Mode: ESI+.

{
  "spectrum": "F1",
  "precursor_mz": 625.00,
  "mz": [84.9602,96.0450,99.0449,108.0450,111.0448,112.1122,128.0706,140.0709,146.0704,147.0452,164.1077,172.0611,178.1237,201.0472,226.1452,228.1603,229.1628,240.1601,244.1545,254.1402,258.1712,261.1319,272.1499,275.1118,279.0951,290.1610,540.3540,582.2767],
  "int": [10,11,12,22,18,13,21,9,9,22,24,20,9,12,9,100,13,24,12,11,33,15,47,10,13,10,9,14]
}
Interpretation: Likely inorganic or metal-containing ion. A better scan would help confirm this. Observed at 2.7 min.

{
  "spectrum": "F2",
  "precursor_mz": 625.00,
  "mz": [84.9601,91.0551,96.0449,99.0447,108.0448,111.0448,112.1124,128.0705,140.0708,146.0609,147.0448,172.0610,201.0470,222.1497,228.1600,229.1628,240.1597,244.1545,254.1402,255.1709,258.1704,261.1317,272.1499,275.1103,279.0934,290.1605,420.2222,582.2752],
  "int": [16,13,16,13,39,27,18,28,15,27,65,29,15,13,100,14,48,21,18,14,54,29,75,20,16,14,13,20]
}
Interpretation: Likely inorganic or metal-containing ion. A better scan would help confirm this. Observed at 2.7 min.

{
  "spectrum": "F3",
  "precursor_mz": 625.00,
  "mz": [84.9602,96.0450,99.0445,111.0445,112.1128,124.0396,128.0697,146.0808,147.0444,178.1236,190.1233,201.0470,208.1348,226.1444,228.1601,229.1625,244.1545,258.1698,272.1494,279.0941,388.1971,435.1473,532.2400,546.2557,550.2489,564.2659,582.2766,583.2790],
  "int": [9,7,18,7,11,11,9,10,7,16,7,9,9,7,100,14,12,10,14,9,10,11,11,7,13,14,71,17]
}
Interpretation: Likely inorganic or metal-containing ion. A better scan would help confirm this. Observed at 2.6 min.

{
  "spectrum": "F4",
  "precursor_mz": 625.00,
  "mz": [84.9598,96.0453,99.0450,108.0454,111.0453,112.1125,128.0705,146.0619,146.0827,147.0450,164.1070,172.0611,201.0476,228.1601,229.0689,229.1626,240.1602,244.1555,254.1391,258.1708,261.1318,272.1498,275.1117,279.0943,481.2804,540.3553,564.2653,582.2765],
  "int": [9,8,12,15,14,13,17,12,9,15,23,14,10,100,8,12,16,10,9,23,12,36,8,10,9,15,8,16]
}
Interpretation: Likely inorganic or metal-containing ion. A better scan would help confirm this. Observed at 2.7 min.

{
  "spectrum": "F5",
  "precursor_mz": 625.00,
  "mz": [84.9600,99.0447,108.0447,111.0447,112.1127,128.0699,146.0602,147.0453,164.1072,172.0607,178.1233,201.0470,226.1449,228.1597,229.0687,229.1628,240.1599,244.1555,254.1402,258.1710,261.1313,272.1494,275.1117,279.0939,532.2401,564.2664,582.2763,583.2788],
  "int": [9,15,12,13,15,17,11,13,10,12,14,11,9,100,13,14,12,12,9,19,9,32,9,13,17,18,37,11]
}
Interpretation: Likely inorganic or metal-containing ion. A better scan would help confirm this. Observed at 2.7 min.

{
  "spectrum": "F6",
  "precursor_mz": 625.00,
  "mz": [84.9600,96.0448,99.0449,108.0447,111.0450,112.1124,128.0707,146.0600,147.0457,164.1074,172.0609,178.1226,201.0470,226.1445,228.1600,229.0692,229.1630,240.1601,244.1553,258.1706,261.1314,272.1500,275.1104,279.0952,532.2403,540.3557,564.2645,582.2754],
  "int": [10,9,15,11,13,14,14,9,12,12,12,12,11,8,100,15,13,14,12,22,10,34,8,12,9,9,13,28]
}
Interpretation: Likely inorganic or metal-containing ion. A better scan would help confirm this. Observed at 2.7 min.

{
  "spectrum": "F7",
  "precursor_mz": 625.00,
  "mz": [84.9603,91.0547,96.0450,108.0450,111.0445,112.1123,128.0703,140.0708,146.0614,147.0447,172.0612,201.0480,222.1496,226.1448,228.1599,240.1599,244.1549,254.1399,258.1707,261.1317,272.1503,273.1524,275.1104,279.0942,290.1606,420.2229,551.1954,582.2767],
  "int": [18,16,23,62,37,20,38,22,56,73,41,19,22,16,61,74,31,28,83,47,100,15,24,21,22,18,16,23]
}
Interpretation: Likely inorganic or metal-containing ion. A better scan would help confirm this. Observed at 2.7 min.

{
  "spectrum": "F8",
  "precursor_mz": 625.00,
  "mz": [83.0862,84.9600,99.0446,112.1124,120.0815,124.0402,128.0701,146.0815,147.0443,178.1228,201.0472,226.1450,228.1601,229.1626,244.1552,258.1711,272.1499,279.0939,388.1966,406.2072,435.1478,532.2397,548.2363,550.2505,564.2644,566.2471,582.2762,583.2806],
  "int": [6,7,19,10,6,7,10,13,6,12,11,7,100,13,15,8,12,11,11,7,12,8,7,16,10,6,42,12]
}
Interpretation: Likely inorganic or metal-containing ion. A better scan would help confirm this. Observed at 2.6 min.

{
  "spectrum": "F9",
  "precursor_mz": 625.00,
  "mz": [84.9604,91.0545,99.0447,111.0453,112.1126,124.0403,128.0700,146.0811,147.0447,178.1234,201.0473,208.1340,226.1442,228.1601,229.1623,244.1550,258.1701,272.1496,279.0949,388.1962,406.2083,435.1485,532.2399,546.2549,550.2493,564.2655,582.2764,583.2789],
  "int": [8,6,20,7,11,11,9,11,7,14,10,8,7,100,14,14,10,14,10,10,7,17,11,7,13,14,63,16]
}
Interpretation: Likely inorganic or metal-containing ion. A better scan would help confirm this. Observed at 2.6 min.

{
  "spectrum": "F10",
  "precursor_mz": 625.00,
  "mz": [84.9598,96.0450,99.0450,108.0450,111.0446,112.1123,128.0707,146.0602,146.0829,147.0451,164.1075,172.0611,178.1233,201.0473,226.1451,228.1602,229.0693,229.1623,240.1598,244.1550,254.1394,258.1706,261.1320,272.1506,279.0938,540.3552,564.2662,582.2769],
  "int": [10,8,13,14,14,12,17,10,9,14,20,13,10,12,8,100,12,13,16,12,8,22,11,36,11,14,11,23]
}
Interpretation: Likely inorganic or metal-containing ion. A better scan would help confirm this. Observed at 2.7 min.

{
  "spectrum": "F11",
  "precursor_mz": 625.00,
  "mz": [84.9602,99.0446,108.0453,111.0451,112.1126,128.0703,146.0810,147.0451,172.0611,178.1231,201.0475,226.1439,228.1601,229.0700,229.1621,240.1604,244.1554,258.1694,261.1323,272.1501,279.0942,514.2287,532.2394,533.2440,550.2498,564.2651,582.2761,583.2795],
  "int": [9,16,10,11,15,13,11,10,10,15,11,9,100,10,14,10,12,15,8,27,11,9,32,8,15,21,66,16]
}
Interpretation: Likely inorganic or metal-containing ion. A better scan would help confirm this. Observed at 2.6 min.

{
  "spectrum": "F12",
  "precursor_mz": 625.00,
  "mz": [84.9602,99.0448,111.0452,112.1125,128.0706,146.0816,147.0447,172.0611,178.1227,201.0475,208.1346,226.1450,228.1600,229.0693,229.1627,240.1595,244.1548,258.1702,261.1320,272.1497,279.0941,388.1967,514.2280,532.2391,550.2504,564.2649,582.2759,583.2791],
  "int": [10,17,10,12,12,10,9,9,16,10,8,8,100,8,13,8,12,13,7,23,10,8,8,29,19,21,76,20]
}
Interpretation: Likely inorganic or metal-containing ion. A better scan would help confirm this. Observed at 2.6 min.

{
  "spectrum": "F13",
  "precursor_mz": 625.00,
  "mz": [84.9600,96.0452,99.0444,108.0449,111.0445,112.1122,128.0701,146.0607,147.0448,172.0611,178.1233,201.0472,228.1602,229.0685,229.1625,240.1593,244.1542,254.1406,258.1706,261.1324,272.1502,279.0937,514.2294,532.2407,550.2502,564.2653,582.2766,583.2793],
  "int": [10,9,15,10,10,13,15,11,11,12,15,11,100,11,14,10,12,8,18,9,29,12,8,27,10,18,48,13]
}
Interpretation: Likely inorganic or metal-containing ion. A better scan would help confirm this. Observed at 2.6 min.

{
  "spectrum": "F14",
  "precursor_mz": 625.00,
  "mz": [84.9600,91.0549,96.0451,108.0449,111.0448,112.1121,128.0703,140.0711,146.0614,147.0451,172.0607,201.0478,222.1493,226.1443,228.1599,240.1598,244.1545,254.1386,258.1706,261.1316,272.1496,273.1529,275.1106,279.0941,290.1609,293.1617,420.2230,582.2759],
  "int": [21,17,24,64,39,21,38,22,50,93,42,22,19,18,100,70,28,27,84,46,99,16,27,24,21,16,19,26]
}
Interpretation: Likely inorganic or metal-containing ion. A better scan would help confirm this. Observed at 2.7 min.

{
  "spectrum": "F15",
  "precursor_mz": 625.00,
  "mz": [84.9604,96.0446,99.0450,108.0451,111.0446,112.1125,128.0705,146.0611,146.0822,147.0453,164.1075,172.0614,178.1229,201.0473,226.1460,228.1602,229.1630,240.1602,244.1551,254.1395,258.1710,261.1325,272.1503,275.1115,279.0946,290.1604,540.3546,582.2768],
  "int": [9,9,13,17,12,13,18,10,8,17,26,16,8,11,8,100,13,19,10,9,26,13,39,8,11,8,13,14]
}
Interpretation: Likely inorganic or metal-containing ion. A better scan would help confirm this. Observed at 2.7 min.

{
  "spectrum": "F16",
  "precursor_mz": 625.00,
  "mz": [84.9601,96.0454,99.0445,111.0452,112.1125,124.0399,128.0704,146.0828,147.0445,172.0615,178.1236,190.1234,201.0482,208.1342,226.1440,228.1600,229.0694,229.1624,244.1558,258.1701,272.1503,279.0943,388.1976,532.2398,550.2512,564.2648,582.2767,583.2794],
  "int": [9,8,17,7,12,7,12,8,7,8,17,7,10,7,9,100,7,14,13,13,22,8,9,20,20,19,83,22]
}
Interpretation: Likely inorganic or metal-containing ion. A better scan would help confirm this. Observed at 2.6 min.

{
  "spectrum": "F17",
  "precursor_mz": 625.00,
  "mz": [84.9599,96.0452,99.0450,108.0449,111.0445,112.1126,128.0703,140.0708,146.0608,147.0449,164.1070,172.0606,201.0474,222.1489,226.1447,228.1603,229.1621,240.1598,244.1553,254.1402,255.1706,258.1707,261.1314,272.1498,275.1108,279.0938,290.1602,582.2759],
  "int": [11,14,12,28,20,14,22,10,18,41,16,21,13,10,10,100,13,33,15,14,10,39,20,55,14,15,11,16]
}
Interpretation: Likely inorganic or metal-containing ion. A better scan would help confirm this. Observed at 2.7 min.

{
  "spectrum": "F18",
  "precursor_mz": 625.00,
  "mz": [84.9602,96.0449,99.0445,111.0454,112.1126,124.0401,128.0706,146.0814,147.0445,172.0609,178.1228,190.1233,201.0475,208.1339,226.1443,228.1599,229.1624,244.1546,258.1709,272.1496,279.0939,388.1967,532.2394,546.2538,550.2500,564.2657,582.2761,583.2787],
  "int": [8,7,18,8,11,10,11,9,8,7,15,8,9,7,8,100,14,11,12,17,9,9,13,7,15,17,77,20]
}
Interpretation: Likely inorganic or metal-containing ion. A better scan would help confirm this. Observed at 2.6 min.

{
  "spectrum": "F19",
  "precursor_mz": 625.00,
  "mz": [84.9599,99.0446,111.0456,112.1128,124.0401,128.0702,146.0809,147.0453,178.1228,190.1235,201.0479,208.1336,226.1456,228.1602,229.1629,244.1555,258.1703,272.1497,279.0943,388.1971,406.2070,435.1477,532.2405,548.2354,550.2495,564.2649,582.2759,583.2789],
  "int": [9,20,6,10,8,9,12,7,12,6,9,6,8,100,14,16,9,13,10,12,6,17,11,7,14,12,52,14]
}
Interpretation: Likely inorganic or metal-containing ion. A better scan would help confirm this. Observed at 2.6 min.

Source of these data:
Source given for the study: cover crops
Study design: Root exudates of 19 cover crop species grown hydroponically were profiled by LC-MS/MS in DIA mode. The design compares exudate chemistry across crop species, with three replicates per species plus QC, prep and water blanks.
Method: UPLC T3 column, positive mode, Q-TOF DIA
Material: root exudate
Setting: hydroponic
Dataset: CoverCrop RootExudates LCMS/MS DIA
